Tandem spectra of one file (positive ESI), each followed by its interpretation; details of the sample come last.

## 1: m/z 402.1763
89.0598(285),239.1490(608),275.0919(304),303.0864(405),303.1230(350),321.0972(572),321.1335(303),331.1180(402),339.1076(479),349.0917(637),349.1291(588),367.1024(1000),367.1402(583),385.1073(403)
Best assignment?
Likely formula C18H24O9 ([M+NH4]+, ion C18H28NO9+). Estimated probability 0.97. Eluted at 2.9 min.
Assigned peaks: m/z 349.1291 C18H21O7+; m/z 339.1076 C16H19O8+; m/z 331.1180 C18H19O6+; m/z 321.1335 C17H21O6+; m/z 321.0972 C16H17O7+; m/z 303.1230 C17H19O5+; m/z 303.0864 C16H15O6+; m/z 275.0919 C15H15O5+; m/z 239.1490 C10H23O6+; m/z 89.0598 C4H9O2+

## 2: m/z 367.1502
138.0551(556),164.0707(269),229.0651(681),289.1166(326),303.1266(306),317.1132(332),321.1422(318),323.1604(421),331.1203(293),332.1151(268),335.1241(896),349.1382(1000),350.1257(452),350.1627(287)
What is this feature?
Precursor loses CH4O to 335.1241, CO2 to 323.1604, C8H13NO5 to 164.0707. Fragments with one fitting formula: 138.0551 C7H8NO2+. Eluted at 3.8 min.

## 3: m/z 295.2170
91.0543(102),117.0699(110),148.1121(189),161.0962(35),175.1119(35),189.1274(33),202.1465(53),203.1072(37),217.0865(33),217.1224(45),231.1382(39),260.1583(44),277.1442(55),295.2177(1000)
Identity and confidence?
Ion formula C20H27N2+; adduct and structure open. Eluted at 6.3 min.

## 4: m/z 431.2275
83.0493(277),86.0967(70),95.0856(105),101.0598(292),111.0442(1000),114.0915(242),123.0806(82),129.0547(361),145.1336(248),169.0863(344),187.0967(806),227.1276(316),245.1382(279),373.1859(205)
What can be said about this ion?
Likely formula C21H34O9 ([M+H]+, ion C21H35O9+). Estimated probability 0.82. Eluted at 7.1 min.
Assigned peaks: m/z 373.1859 C18H29O8+; m/z 245.1382 C12H21O5+; m/z 227.1276 C12H19O4+; m/z 187.0967 C9H15O4+; m/z 169.0863 C9H13O3+; m/z 129.0547 C6H9O3+; m/z 123.0806 C8H11O+; m/z 111.0442 C6H7O2+; m/z 101.0598 C5H9O2+; m/z 95.0856 C7H11+; m/z 83.0493 C5H7O+

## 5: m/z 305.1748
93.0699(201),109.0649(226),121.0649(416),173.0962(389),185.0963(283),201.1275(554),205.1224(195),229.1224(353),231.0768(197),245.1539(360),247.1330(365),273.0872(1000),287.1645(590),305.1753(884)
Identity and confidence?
Ion formula C18H25O4+; adduct and structure open. Estimated probability 1.00. Eluted at 7.4 min.
Assigned peaks: m/z 305.1753 precursor; m/z 287.1645 C18H23O3+; m/z 247.1330 C15H19O3+; m/z 245.1539 C16H21O2+; m/z 229.1224 C15H17O2+; m/z 205.1224 C13H17O2+; m/z 201.1275 C14H17O+; m/z 185.0963 C13H13O+; m/z 173.0962 C12H13O+; m/z 121.0649 C8H9O+; m/z 109.0649 C7H9O+; m/z 93.0699 C7H9+

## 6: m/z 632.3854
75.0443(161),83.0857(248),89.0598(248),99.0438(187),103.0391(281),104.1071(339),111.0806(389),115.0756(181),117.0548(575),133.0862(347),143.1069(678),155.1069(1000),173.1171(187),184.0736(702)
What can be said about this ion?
Fragments with one fitting formula: 173.1171 C9H17O3+, 155.1069 C9H15O2+, 143.1069 C8H15O2+, 117.0548 C5H9O3+, 115.0756 C6H11O2+, 111.0806 C7H11O+, 104.1071 C5H14NO+, 103.0391 C4H7O3+, 99.0438 C5H7O2+, 89.0598 C4H9O2+, 83.0857 C6H11+, 75.0443 C3H7O2+. Eluted at 7.4 min.

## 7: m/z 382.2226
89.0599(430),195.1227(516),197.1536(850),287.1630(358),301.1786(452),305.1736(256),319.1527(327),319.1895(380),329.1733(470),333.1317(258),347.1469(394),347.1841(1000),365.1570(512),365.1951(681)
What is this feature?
Likely formula C20H28O6 ([M+NH4]+, ion C20H32NO6+). Eluted at 7.5 min.

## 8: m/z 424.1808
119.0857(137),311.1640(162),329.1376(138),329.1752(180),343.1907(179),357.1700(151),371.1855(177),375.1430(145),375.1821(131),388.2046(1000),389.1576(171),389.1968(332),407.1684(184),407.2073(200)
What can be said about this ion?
Precursor loses HCl to 388.2046. Fragments with one fitting formula: 119.0857 C9H11+. Eluted at 7.7 min.

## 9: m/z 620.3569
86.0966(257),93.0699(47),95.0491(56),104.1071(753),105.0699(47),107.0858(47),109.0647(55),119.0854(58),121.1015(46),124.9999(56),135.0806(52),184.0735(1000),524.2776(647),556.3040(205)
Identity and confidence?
Ranked ion formulas (unconfirmed): C30H55NO10P+, score 0.14. Fragments with one fitting formula: 135.0806 C9H11O+, 119.0854 C9H11+, 109.0647 C7H9O+, 104.1071 C5H14NO+, 95.0491 C6H7O+, 86.0966 C5H12N+. Eluted at 8.3 min.

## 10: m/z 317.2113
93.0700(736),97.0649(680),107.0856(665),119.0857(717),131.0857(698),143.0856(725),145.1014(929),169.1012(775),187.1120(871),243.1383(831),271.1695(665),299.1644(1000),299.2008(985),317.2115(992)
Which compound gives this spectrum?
Ion formula C20H29O3+; adduct and structure open. Estimated probability 1.00. Eluted at 8.8 min.
Assigned peaks: m/z 317.2115 precursor; m/z 299.2008 C20H27O2+; m/z 271.1695 C18H23O2+; m/z 243.1383 C16H19O2+; m/z 187.1120 C13H15O+; m/z 169.1012 C13H13+; m/z 145.1014 C11H13+; m/z 143.0856 C11H11+; m/z 131.0857 C10H11+; m/z 119.0857 C9H11+; m/z 107.0856 C8H11+; m/z 97.0649 C6H9O+; m/z 93.0700 C7H9+

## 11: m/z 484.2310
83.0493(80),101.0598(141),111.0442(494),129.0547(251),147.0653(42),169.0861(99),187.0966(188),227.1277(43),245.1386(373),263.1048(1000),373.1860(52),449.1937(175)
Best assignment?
Best ion formula, uncertain: C22H39KNO8+. Another ion of the same compound would help confirm this. Estimated probability 0.60. Eluted at 9.4 min.
Assigned peaks: m/z 449.1937 C22H34KO7+; m/z 373.1860 C18H29O8+; m/z 263.1048 C13H20KO3+; m/z 245.1386 C12H21O5+; m/z 227.1277 C12H19O4+; m/z 187.0966 C9H15O4+; m/z 169.0861 C9H13O3+; m/z 147.0653 C6H11O4+; m/z 129.0547 C6H9O3+; m/z 111.0442 C6H7O2+; m/z 101.0598 C5H9O2+; m/z 83.0493 C5H7O+

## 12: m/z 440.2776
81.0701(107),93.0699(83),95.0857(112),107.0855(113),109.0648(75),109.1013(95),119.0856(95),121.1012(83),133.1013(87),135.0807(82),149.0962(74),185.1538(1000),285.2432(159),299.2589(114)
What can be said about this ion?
Best ion formula, uncertain: C20H43NO7P+. Estimated probability 0.53. Eluted at 9.6 min.
Assigned peaks: m/z 299.2589 C18H35O3+; m/z 285.2432 C17H33O3+; m/z 185.1538 C11H21O2+; m/z 149.0962 C10H13O+; m/z 135.0807 C9H11O+; m/z 121.1012 C9H13+; m/z 119.0856 C9H11+; m/z 109.1013 C8H13+; m/z 109.0648 C7H9O+; m/z 107.0855 C8H11+; m/z 95.0857 C7H11+; m/z 93.0699 C7H9+; m/z 81.0701 C6H9+

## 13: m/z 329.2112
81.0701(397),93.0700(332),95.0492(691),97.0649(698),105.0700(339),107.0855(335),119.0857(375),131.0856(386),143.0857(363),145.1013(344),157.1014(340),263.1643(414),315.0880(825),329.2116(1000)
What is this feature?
Ion formula C21H29O3+; adduct and structure open. Estimated probability 1.00. Eluted at 9.7 min.
Assigned peaks: m/z 329.2116 precursor; m/z 263.1643 C16H23O3+; m/z 157.1014 C12H13+; m/z 145.1013 C11H13+; m/z 143.0857 C11H11+; m/z 131.0856 C10H11+; m/z 119.0857 C9H11+; m/z 107.0855 C8H11+; m/z 105.0700 C8H9+; m/z 97.0649 C6H9O+; m/z 95.0492 C6H7O+; m/z 93.0700 C7H9+; m/z 81.0701 C6H9+

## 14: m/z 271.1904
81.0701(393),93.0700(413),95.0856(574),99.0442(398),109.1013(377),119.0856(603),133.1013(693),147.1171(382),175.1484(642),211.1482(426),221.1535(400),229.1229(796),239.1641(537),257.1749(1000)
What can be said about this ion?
Likely formula C15H26O4 ([M+H]+, ion C15H27O4+). Estimated probability 0.85. Eluted at 9.8 min.
Assigned peaks: m/z 257.1749 C14H25O4+; m/z 239.1641 C14H23O3+; m/z 221.1535 C14H21O2+; m/z 175.1484 C13H19+; m/z 147.1171 C11H15+; m/z 119.0856 C9H11+; m/z 109.1013 C8H13+; m/z 99.0442 C5H7O2+; m/z 95.0856 C7H11+; m/z 93.0700 C7H9+; m/z 81.0701 C6H9+

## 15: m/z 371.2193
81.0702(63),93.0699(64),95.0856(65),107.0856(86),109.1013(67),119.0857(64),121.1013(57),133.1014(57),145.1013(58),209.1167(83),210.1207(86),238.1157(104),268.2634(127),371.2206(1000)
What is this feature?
Likely formula C21H32O4 ([M+Na]+, ion C21H32NaO4+). Another ion of the same compound would help confirm this. Estimated probability 0.82. Eluted at 10.0 min.
Assigned peaks: m/z 371.2206 precursor; m/z 209.1167 C12H17O3+; m/z 145.1013 C11H13+; m/z 121.1013 C9H13+; m/z 119.0857 C9H11+; m/z 109.1013 C8H13+; m/z 107.0856 C8H11+; m/z 95.0856 C7H11+; m/z 93.0699 C7H9+; m/z 81.0702 C6H9+

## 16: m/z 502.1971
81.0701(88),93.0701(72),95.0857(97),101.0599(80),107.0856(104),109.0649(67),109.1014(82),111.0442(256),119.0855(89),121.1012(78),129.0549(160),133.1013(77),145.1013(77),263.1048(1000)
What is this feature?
Ranked ion formulas (unconfirmed): C28H28N3O6+, score 0.32. Fragments with one fitting formula: 145.1013 C11H13+, 129.0549 C6H9O3+, 121.1012 C9H13+, 119.0855 C9H11+, 111.0442 C6H7O2+, 109.1014 C8H13+, 109.0649 C7H9O+, 107.0856 C8H11+, 101.0599 C5H9O2+, 95.0857 C7H11+, 93.0701 C7H9+, 81.0701 C6H9+. Eluted at 10.3 min.

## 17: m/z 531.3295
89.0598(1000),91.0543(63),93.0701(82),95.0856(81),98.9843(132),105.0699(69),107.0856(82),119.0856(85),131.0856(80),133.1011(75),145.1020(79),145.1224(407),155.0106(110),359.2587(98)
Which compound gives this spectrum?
Best ion formula, uncertain: C29H48NaO7+. Estimated probability 0.75. Eluted at 10.3 min.
Assigned peaks: m/z 359.2587 C23H35O3+; m/z 145.1224 C8H17O2+; m/z 145.1020 C11H13+; m/z 131.0856 C10H11+; m/z 119.0856 C9H11+; m/z 107.0856 C8H11+; m/z 105.0699 C8H9+; m/z 95.0856 C7H11+; m/z 93.0701 C7H9+; m/z 91.0543 C7H7+

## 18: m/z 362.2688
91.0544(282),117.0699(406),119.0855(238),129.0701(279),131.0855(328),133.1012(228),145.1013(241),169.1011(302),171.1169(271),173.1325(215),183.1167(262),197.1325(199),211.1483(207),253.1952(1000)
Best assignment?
Likely formula C22H32O3 ([M+NH4]+, ion C22H36NO3+). Estimated probability 0.86. Eluted at 11.0 min.
Assigned peaks: m/z 253.1952 C19H25+; m/z 197.1325 C15H17+; m/z 183.1167 C14H15+; m/z 173.1325 C13H17+; m/z 171.1169 C13H15+; m/z 169.1011 C13H13+; m/z 145.1013 C11H13+; m/z 131.0855 C10H11+; m/z 129.0701 C10H9+; m/z 119.0855 C9H11+; m/z 117.0699 C9H9+; m/z 91.0544 C7H7+

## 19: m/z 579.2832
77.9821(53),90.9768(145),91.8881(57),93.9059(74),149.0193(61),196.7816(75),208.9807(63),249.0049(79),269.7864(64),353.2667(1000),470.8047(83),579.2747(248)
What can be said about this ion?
Tentatively the lipid SQMG 16:0 (C25H48O11S, [M+Na]+). A better scan would help confirm this. Estimated probability 0.51. Eluted at 13.0 min.
Assigned peaks: m/z 579.2747 precursor; m/z 353.2667 C19H38NaO4+; m/z 249.0049 C6H10NaO7S+

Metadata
Source given for the study: Ocean Environmental Samples
Acquired on: Q Exactive
Study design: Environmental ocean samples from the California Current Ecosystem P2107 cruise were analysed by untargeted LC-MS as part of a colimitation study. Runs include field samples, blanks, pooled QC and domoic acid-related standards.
Method: Q Exactive
Project: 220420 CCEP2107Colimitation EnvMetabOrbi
Tags: Ocean
